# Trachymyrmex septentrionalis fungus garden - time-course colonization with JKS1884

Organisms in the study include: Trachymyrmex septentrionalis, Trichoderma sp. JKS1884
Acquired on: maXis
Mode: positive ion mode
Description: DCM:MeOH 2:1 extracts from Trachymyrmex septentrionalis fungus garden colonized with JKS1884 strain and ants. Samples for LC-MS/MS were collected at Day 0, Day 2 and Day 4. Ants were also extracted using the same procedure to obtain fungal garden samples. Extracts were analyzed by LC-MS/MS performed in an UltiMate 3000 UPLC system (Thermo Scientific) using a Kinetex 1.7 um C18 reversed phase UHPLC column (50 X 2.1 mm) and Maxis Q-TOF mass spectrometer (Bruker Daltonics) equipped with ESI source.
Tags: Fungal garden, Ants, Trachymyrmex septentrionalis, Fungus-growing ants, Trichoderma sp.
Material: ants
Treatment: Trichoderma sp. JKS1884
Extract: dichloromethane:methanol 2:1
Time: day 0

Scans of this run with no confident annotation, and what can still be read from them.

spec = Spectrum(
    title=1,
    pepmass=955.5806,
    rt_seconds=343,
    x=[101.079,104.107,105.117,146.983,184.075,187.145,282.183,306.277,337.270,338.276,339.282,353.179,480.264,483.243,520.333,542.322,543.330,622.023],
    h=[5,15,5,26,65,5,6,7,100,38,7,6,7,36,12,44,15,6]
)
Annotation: Tentatively the lipid LPE 18:2 (C23H44NO7P, [2M+H]+). This ion alone may not settle the call. (p = 0.60).
Annotated peaks: 104.107 C5H14NO+; 184.075 C5H15NO4P+; 187.145 C9H19N2O2+; 282.183 C12H29NO4P+; 337.270 C16H37N2O5+

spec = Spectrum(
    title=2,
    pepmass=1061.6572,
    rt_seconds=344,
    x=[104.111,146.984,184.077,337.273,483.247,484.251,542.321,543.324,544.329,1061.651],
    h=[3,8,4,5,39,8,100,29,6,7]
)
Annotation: Best ion formula, uncertain: C52H100N2NaO14P2+. Some main peaks are unassigned, so the spectrum may be mixed.

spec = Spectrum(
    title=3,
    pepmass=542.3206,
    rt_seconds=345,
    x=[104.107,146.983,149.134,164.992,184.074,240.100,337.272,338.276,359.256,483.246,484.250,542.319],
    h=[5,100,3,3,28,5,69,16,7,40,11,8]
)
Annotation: Ion C26H50NNaO7P+, likely [M+Na]+ of C26H50NO7P; structure open. Likely class: Glycerophospholipids. (p = 0.97).
Annotated peaks: 104.107 C5H14NO+; 146.983 C2H5NaO4P+; 337.272 C19H38NaO3+; 359.256 C21H36NaO3+; 542.319 precursor

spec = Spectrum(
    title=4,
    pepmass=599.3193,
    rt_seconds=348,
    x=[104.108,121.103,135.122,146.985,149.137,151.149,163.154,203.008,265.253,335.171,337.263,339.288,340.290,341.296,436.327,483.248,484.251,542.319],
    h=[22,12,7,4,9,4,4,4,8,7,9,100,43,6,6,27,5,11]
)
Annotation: Best ion formula, uncertain: C27H52O12P+. A better scan would help confirm this.

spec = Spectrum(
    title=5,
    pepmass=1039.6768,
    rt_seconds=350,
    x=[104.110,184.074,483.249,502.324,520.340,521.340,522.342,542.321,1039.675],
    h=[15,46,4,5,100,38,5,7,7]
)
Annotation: Best ion formula, uncertain: C52H101N2O14P2+. Some main peaks are unassigned, so the spectrum may be mixed.

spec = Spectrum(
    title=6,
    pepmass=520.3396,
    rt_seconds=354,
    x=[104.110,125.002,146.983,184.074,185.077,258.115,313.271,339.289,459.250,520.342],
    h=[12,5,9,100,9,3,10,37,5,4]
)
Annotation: Tentatively the lipid LPC 18:2 (C26H50NO7P, [M+H]+). (p = 0.60).
Annotated peaks: 184.074 C5H15NO4P+; 339.289 C21H39O3+; 520.342 precursor

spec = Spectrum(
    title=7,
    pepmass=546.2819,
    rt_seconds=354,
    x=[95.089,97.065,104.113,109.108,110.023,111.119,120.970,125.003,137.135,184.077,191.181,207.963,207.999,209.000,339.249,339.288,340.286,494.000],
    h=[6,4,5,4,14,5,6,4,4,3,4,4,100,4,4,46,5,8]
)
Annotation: Ion C24H46NNaO9P+, likely [M+Na]+ of C24H46NO9P; structure open. (p = 0.92).
Annotated peaks: 110.023 C3H5NNaO2+; 120.970 C2H2O4P+; 207.999 C3H8NNaO6P+; 339.288 C19H40NaO3+

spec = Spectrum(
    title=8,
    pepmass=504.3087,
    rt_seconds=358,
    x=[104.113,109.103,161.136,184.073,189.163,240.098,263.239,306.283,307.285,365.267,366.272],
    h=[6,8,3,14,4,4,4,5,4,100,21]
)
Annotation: Best ion formula, uncertain: C25H47NO7P+. A better scan would help confirm this.

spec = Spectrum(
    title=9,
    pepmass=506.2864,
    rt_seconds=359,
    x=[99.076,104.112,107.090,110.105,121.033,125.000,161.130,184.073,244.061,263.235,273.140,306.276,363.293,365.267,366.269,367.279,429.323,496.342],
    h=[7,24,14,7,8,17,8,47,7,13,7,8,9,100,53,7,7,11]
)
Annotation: Best ion formula, uncertain: C24H45NO8P+.

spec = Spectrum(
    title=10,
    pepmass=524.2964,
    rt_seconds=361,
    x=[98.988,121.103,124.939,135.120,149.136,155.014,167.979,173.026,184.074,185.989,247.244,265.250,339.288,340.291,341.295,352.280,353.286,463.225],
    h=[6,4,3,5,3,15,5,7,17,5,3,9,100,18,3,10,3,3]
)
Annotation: Tentatively the lipid LPS 18:1 (C24H46NO9P, [M+H]+).

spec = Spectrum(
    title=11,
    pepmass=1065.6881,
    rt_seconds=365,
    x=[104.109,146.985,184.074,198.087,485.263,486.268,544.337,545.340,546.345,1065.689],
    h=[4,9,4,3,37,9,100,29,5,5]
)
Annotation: Composition C52H104N2NaO14P2+; not identified further. Some main peaks are unassigned, so the spectrum may be mixed.

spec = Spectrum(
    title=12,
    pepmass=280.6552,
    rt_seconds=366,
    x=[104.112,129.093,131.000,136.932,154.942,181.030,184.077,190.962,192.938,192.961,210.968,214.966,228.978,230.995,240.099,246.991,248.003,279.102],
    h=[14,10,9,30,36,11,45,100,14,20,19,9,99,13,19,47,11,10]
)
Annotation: Reads as inorganic or metal-containing ion. (p = 0.80)

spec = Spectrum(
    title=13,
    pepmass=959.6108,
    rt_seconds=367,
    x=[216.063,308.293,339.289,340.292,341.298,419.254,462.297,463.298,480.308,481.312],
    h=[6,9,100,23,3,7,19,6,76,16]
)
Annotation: Composition C46H93N2O14P2+; not identified further.

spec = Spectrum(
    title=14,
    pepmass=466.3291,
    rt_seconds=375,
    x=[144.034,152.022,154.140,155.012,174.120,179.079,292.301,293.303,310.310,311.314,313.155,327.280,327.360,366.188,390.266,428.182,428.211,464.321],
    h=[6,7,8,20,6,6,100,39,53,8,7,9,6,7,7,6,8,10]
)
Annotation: Composition C23H49NO6P+; not identified further. A better scan would help confirm this.

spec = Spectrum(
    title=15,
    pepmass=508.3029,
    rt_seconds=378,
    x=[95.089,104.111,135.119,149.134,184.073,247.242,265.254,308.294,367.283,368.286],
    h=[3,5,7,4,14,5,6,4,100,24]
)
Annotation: Best ion formula, uncertain: C24H47NO8P+. A better scan would help confirm this.

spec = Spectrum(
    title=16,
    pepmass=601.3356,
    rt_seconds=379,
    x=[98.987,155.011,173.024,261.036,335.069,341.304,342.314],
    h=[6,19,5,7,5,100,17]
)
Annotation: Likely the lipid LPI 18:0 (C27H53O12P, [M+H]+). (p = 0.76).
Annotated peaks: 155.011 C3H8O5P+; 341.304 C21H41O3+

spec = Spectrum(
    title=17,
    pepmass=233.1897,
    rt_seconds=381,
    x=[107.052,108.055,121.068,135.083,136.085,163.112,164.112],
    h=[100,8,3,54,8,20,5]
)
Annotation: Best ion formula, uncertain: C16H25O+. A better scan would help confirm this. Some main peaks are unassigned, so the spectrum may be mixed.

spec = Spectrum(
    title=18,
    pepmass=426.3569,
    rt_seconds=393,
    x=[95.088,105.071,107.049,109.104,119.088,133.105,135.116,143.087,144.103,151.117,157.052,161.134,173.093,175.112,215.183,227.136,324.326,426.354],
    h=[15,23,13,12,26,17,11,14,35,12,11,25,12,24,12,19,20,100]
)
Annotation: Small ions: 161.134 C12H17+, 144.103 C7H14NO2+, 143.087 C11H11+, 105.071 C8H9+.

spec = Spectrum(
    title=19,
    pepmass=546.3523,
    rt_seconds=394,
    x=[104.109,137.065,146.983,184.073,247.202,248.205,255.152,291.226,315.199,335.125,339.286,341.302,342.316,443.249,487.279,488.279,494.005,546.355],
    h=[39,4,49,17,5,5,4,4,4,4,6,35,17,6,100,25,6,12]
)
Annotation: Tentatively the lipid LPC 18:0 (C26H54NO7P, [M+Na]+). (p = 0.52).
Annotated peaks: 146.983 C2H5NaO4P+; 335.125 C12H25NaO7P+; 487.279 C23H45NaO7P+; 488.279 C22H44NNaO7P+; 546.355 precursor

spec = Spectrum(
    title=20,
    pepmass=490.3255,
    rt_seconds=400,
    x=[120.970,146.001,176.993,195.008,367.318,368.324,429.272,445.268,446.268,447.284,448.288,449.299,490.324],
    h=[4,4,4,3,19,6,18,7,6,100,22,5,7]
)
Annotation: Composition C23H50NNaO6P+; not identified further. A better scan would help confirm this.

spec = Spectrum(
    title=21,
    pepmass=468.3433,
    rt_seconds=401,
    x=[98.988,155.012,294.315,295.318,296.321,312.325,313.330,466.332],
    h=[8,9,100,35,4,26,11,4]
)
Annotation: Composition C23H51NO6P+; not identified further. A better scan would help confirm this.

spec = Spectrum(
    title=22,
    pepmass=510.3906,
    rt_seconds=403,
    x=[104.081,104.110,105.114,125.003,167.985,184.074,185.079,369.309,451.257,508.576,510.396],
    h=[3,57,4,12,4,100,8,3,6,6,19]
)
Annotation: Ion C26H57NO6P+, likely [M+H]+ of C26H56NO6P; structure open. Likely class: Glycerophospholipids. A better scan would help confirm this. (p = 0.92).
Annotated peaks: 184.074 C5H15NO4P+; 510.396 precursor
Ranked candidates: CCCCCCCCCCCCCCCCCOCC(COP(=O)([O-])OCC[N+](C)(C)C)OC as [M+H]+, p=0.04; 1-O-Hexadecyl-2-O-ethyl-glycero-3-phosphocholine, CCCCCCCCCCCCCCCCOCC(COP(=O)(O)OCC[N+](C)(C)C)OCC as [M+H]+, p=0.04; CCCCCCCCCCCCCCCCCCC(OP(=O)(O)OCC[N+](C)(C)C)C(O)CO as [M+H]+, p=0.03; none of these, p=0.89

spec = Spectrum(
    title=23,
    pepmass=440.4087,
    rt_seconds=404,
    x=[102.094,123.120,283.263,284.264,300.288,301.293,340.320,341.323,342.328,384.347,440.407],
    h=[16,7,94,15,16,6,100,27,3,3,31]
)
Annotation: Composition C27H54NO3+; not identified further. A better scan would help confirm this.

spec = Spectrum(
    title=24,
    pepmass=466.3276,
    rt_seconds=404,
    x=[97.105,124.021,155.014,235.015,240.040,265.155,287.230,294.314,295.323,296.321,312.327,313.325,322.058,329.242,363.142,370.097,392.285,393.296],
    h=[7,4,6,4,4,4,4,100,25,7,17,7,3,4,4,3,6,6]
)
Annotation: Composition C23H49NO6P+; not identified further. A better scan would help confirm this.

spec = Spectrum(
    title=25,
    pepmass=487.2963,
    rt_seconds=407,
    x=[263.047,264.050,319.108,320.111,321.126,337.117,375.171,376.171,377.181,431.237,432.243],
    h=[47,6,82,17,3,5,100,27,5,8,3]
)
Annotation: Tentatively CC(C)(C)c1cc2c(c(C(C)(C)C)c1)OP(=O)(O)Oc1c(cc(C(C)(C)C)cc1C(C)(C)C)C2 (C29H43O4P, [M+H]+). A better scan would help confirm this. (p = 0.53).
Annotated peaks: 263.047 C13H12O4P+; 375.171 C21H28O4P+; 431.237 C25H36O4P+
Ranked candidates for C29H43O4P [M+H]+: CC(C)(C)c1cc2c(c(C(C)(C)C)c1)OP(=O)(O)Oc1c(cc(C(C)(C)C)cc1C(C)(C)C)C2, p=0.53; none of these, p=0.47
